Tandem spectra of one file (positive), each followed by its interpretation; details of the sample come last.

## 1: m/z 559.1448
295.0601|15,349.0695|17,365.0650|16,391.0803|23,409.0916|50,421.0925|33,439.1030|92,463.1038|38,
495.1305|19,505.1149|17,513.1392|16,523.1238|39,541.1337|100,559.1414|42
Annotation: Ion formula probably C27H27O13+. Confidence 0.81. Retention 5.1 min.
Fragment ions: m/z 295.0601 C17H11O5+; m/z 365.0650 C20H13O7+ loss of C7H14O6; m/z 409.0916 C22H17O8+ loss of C5H10O5; m/z 421.0925 C23H17O8+ loss of C4H10O5; m/z 439.1030 C23H19O9+ loss of C4H8O4; m/z 463.1038 C25H19O9+ loss of C2H8O4; m/z 495.1305 C26H23O10+ loss of CH2O2 + H2O; m/z 505.1149 C27H21O10+ loss of 3 H2O; m/z 513.1392 C26H25O11+ loss of CH2O2; m/z 523.1238 C27H23O11+ loss of 2 H2O; m/z 541.1337 C27H25O12+ loss of H2O; m/z 559.1414 C27H27O13+ precursor

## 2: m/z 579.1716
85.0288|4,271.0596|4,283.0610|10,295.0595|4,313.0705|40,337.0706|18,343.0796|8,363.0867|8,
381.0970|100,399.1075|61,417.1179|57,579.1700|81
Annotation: Tentatively CC1OC(c2c(OC3OC(CO)C(O)C(O)C3O)cc3oc(-c4ccc(O)cc4)cc(=O)c3c2O)C(O)C(O)C1O or a related isomer (C27H30O14, [M+H]+). Class: Flavonoids. Confidence 0.51. Retention 5.1 min.
Fragment ions: m/z 271.0596 C15H11O5+; m/z 283.0610 C16H11O5+; m/z 313.0705 C17H13O6+; m/z 337.0706 C19H13O6+; m/z 381.0970 C21H17O7+ loss of C6H14O7; m/z 399.1075 C21H19O8+ loss of C6H12O6; m/z 417.1179 C21H21O9+ loss of C6H10O5; m/z 579.1700 C27H31O14+ precursor

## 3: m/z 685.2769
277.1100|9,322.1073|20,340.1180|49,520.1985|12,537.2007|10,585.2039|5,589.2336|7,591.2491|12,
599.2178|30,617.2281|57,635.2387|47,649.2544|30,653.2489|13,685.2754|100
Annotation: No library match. Tentative formulas, best first: C38H41N2O10+ (score 0.09, explains 95%). Retention 5.1 min.

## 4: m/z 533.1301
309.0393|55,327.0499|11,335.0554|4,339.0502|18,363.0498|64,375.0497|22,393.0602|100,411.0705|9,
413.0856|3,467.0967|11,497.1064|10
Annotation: Ion formula probably C25H25O13+. This scan alone may not settle the call. Much of the strong signal is not assigned to this ion. Retention 5.1 min.

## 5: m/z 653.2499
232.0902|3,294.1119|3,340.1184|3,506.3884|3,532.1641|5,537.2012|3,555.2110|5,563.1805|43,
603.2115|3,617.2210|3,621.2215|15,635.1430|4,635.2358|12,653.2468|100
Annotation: Ion formula probably C35H39O12+. The selected precursor is its M+2 isotope peak. Retention 5.1 min.

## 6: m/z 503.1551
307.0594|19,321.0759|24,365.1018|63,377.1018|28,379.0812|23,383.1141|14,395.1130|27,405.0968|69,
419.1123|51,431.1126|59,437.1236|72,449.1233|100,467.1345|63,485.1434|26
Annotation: Ion formula probably C25H27O11+. Confidence 0.51. Retention 5.1 min.
Fragment ions: m/z 307.0594 C18H11O5+ loss of C7H16O6; m/z 321.0759 C19H13O5+ loss of C6H14O6; m/z 365.1018 C21H17O6+ loss of C4H10O5; m/z 377.1018 C22H17O6+ loss of C3H10O5; m/z 383.1141 C21H19O7+ loss of C4H8O4; m/z 395.1130 C22H19O7+ loss of C3H8O4; m/z 405.0968 C23H17O7+ loss of C2H10O4; m/z 419.1123 C24H19O7+ loss of CH8O4; m/z 431.1126 C25H19O7+ loss of H8O4; m/z 437.1236 C24H21O8+ loss of CH6O3; m/z 449.1233 C25H21O8+ loss of 3 H2O; m/z 467.1345 C25H23O9+ loss of 2 H2O; m/z 485.1434 C25H25O10+ loss of H2O

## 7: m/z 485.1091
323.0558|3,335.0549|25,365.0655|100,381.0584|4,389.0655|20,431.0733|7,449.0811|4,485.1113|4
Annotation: C24H21O11+; most likely C24H20O11 as [M+H]+. No structure assigned. Confidence 0.74. Retention 5.1 min.
Fragment ions: m/z 335.0549 C19H11O6+ loss of C5H10O5; m/z 365.0655 C20H13O7+ loss of C4H8O4; m/z 389.0655 C22H13O7+ loss of C2H8O4; m/z 485.1113 C24H21O11+ precursor

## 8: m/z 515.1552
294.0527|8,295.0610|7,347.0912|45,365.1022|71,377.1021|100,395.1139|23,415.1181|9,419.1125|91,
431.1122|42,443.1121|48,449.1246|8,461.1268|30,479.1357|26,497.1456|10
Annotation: Ion formula probably C26H27O11+. Confidence 0.60. Retention 5.2 min.
Fragment ions: m/z 295.0610 C17H11O5+; m/z 347.0912 C21H15O5+ loss of C5H12O6; m/z 365.1022 C21H17O6+ loss of C5H10O5; m/z 377.1021 C22H17O6+ loss of C4H10O5; m/z 395.1139 C22H19O7+ loss of C4H8O4; m/z 415.1181 C25H19O6+ loss of CH8O5; m/z 419.1125 C24H19O7+ loss of C2H8O4; m/z 431.1122 C25H19O7+ loss of CH8O4; m/z 443.1121 C26H19O7+ loss of H8O4; m/z 449.1246 C25H21O8+ loss of CH6O3; m/z 497.1456 C26H25O10+ loss of H2O

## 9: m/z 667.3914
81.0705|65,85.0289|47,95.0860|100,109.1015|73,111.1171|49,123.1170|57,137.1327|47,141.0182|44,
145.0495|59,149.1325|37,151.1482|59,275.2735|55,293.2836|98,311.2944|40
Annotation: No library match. No confident formula. Small ions: 151.1482 C11H19+, 149.1325 C11H17+, 145.0495 C6H9O4+, 141.0182 C6H5O4+, 137.1327 C10H17+, 123.1170 C9H15+, 111.1171 C8H15+, 109.1015 C8H13+, 95.0860 C7H11+, 85.0289 C4H5O2+. Retention 5.2 min.

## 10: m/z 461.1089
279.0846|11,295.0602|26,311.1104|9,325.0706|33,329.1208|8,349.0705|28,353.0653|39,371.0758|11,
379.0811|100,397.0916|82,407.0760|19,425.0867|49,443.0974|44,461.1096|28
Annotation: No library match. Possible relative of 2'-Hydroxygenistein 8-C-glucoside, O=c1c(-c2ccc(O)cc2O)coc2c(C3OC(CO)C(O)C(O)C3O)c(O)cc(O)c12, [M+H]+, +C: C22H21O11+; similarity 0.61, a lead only. No confident formula. Retention 5.3 min.

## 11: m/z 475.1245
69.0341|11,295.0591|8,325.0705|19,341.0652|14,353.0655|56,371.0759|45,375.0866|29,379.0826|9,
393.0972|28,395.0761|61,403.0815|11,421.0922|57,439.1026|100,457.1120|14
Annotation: Ion formula probably C23H23O11+. This scan alone may not settle the call. Confidence 0.79. Retention 5.3 min.
Fragment ions: m/z 69.0341 C4H5O+; m/z 325.0705 C18H13O6+ loss of C5H10O5; m/z 341.0652 C18H13O7+ loss of C5H10O4; m/z 353.0655 C19H13O7+ loss of C4H10O4; m/z 371.0759 C19H15O8+ loss of C4H8O3; m/z 375.0866 C22H15O6+ loss of CH8O5; m/z 379.0826 C21H15O7+ loss of C2H8O4; m/z 393.0972 C22H17O7+ loss of CH6O4; m/z 395.0761 C21H15O8+ loss of C2H8O3; m/z 403.0815 C23H15O7+ loss of H8O4; m/z 421.0922 C23H17O8+ loss of 3 H2O; m/z 439.1026 C23H19O9+ loss of 2 H2O; m/z 457.1120 C23H21O10+ loss of H2O

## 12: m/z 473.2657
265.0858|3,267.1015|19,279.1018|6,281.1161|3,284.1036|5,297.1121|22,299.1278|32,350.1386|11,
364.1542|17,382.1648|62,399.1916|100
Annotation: The ion is C29H38NaO4+. This ion alone may not settle the call. Retention 5.3 min.

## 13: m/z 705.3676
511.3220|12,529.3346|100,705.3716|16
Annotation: Ion formula probably C33H54N4NaO11+. Confidence 0.53. Retention 5.3 min.
Fragment ions: m/z 511.3220 C23H47N2O10+ loss of C10H7N2NaO; m/z 705.3716 C33H54N4NaO11+ precursor

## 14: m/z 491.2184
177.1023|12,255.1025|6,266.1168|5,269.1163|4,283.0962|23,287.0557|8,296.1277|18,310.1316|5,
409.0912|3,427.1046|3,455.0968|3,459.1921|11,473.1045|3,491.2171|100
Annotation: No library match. No confident formula. Losses from the precursor: CH4O to 459.1921. Retention 5.4 min.

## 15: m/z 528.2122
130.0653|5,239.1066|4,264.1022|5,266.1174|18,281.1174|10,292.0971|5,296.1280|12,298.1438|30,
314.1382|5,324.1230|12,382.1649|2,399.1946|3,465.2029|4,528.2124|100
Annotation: Ion formula probably C30H30N3O6+. Confidence 0.77. Retention 5.4 min.
Fragment ions: m/z 130.0653 C9H8N+; m/z 239.1066 C16H15O2+; m/z 264.1022 C17H14NO2+; m/z 266.1174 C17H16NO2+; m/z 281.1174 C18H17O3+; m/z 292.0971 C18H14NO3+; m/z 296.1280 C18H18NO3+; m/z 298.1438 C18H20NO3+; m/z 314.1382 C18H20NO4+; m/z 324.1230 C19H18NO4+; m/z 382.1649 C22H24NO5+ loss of C8H6N2O; m/z 528.2124 C30H30N3O6+ precursor

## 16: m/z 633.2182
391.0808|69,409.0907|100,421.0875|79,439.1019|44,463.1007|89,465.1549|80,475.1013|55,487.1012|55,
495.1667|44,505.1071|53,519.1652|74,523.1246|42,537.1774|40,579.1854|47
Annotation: Ion formula probably C31H37O14+. This scan alone may not settle the call. Retention 5.4 min.

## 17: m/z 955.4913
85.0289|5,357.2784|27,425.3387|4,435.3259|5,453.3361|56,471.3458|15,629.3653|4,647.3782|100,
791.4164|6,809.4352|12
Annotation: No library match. No confident formula. Losses from the precursor: C6H10O4 to 809.4352. Small ions: 85.0289 C4H5O2+. Retention 5.7 min.

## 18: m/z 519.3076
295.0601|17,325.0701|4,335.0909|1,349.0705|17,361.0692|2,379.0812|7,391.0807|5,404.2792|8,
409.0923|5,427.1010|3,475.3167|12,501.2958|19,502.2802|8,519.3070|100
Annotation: Ion formula probably C31H44NaO5+. This ion alone may not settle the call. Retention 5.8 min.

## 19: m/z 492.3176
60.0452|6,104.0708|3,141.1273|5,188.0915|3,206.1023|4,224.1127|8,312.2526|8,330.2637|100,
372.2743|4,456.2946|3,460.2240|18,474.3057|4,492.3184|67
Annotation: Ion formula probably C24H46NO9+. Class: Fatty Acyls. Confidence 0.68. Retention 5.8 min.
Fragment ions: m/z 60.0452 C2H6NO+; m/z 141.1273 C9H17O+; m/z 224.1127 C8H18NO6+; m/z 330.2637 C18H36NO4+ loss of C6H10O5; m/z 372.2743 C20H38NO5+ loss of C4H8O4; m/z 474.3057 C24H44NO8+ loss of H2O; m/z 492.3184 C24H46NO9+ precursor

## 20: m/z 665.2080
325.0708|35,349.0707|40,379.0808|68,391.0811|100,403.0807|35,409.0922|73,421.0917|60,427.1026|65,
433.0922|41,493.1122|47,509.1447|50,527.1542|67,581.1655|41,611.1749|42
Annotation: C31H37O16+; most likely C31H36O16 as [M+H]+. No structure assigned. Class: Flavonoids. Confidence 0.98. Retention 5.8 min.
Fragment ions: m/z 325.0708 C18H13O6+; m/z 349.0707 C20H13O6+; m/z 379.0808 C21H15O7+; m/z 409.0922 C22H17O8+; m/z 427.1026 C22H19O9+; m/z 527.1542 C27H27O11+ loss of C4H10O5; m/z 581.1655 C30H29O12+ loss of CH8O4; m/z 611.1749 C31H31O13+ loss of 3 H2O

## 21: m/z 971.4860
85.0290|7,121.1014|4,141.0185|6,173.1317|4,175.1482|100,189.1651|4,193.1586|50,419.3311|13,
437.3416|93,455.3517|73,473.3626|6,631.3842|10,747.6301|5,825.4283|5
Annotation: The ion is C48H75O20+. This scan alone may not settle the call. Confidence 0.96. Retention 5.8 min.
Fragment ions: m/z 85.0290 C4H5O2+; m/z 141.0185 C6H5O4+; m/z 173.1317 C13H17+; m/z 175.1482 C13H19+; m/z 193.1586 C13H21O+; m/z 419.3311 C30H43O+; m/z 437.3416 C30H45O2+; m/z 455.3517 C30H47O3+; m/z 473.3626 C30H49O4+; m/z 631.3842 C36H55O9+; m/z 825.4283 C42H65O16+ loss of C6H10O4

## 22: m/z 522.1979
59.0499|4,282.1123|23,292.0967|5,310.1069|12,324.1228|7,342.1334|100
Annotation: C25H32NO11+; most likely C25H31NO11 as [M+H]+. No structure assigned. Confidence 0.80. Retention 5.8 min.
Fragment ions: m/z 59.0499 C3H7O+; m/z 282.1123 C17H16NO3+; m/z 310.1069 C18H16NO4+; m/z 324.1228 C19H18NO4+ loss of C6H14O7; m/z 342.1334 C19H20NO5+ loss of C6H12O6

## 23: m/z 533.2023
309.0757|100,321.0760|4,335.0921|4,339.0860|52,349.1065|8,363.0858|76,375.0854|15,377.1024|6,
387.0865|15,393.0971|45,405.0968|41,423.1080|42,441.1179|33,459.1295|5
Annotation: Ion formula probably C27H33O11+. Much of the strong signal is not assigned to this ion. Retention 5.9 min.

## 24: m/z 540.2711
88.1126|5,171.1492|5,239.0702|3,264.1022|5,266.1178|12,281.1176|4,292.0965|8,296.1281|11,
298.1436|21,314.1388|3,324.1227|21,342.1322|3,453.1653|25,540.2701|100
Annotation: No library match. Tentative formulas, best first: C29H38N3O7+ (score 0.12, explains 91%). Small ions: 171.1492 C9H19N2O+, 88.1126 C5H14N+. Retention 5.9 min.

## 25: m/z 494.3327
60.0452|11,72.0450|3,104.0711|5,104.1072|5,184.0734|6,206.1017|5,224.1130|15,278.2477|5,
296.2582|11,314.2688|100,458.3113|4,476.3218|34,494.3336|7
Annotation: C24H48NO9+; most likely C24H47NO9 as [M+H]+. No structure assigned. Confidence 0.73. Retention 6.0 min.
Fragment ions: m/z 60.0452 C2H6NO+; m/z 104.0711 C4H10NO2+; m/z 104.1072 C5H14NO+; m/z 206.1017 C8H16NO5+; m/z 224.1130 C8H18NO6+; m/z 296.2582 C18H34NO2+ loss of C6H14O7; m/z 314.2688 C18H36NO3+ loss of C6H12O6; m/z 476.3218 C24H46NO8+ loss of H2O; m/z 494.3336 C24H48NO9+ precursor

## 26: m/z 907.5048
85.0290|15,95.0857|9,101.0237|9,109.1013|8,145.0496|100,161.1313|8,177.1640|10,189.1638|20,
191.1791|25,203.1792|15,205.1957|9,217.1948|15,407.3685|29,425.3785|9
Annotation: Ion formula probably C48H75O16+. This ion alone may not settle the call. Confidence 0.75. Retention 6.1 min.
Fragment ions: m/z 85.0290 C4H5O2+; m/z 95.0857 C7H11+; m/z 101.0237 C4H5O3+; m/z 109.1013 C8H13+; m/z 145.0496 C6H9O4+; m/z 177.1640 C13H21+; m/z 189.1638 C14H21+; m/z 191.1791 C14H23+; m/z 203.1792 C15H23+; m/z 205.1957 C15H25+; m/z 217.1948 C16H25+; m/z 407.3685 C30H47+; m/z 425.3785 C30H49O+

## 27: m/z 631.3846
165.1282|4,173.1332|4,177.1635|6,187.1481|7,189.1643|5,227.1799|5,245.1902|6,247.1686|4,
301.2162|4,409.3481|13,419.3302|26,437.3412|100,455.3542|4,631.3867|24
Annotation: Ion formula probably C36H55O9+. Confidence 0.85. Retention 6.4 min.
Fragment ions: m/z 177.1635 C13H21+; m/z 187.1481 C14H19+; m/z 189.1643 C14H21+; m/z 227.1799 C17H23+; m/z 245.1902 C17H25O+; m/z 247.1686 C16H23O2+; m/z 409.3481 C29H45O+; m/z 419.3302 C30H43O+; m/z 437.3412 C30H45O2+ loss of C6H10O7; m/z 631.3867 C36H55O9+ precursor

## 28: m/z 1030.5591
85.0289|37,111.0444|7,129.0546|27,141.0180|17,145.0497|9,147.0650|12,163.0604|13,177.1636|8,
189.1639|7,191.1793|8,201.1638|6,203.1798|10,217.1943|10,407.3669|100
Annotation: C51H84NO20+; most likely C51H80O20 as [M+NH4]+. No structure assigned. Class: Prenol lipids. Confidence 0.80. Retention 6.6 min.
Fragment ions: m/z 85.0289 C4H5O2+; m/z 111.0444 C6H7O2+; m/z 129.0546 C6H9O3+; m/z 141.0180 C6H5O4+; m/z 145.0497 C6H9O4+; m/z 147.0650 C6H11O4+; m/z 163.0604 C6H11O5+; m/z 177.1636 C13H21+; m/z 189.1639 C14H21+; m/z 191.1793 C14H23+; m/z 201.1638 C15H21+; m/z 203.1798 C15H23+; m/z 217.1943 C16H25+; m/z 407.3669 C30H47+

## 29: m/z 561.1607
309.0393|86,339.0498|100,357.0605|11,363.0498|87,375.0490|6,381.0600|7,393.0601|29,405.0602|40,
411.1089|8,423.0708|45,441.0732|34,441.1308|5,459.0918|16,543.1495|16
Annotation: The ion is C27H29O13+. This scan alone may not settle the call. Much of the strong signal is not assigned to this ion. Retention 6.6 min.

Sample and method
Species: Erythrina herbacea
Instrument: Orbitrap Fusion
Setting: botanical garden, adult live plants
Title: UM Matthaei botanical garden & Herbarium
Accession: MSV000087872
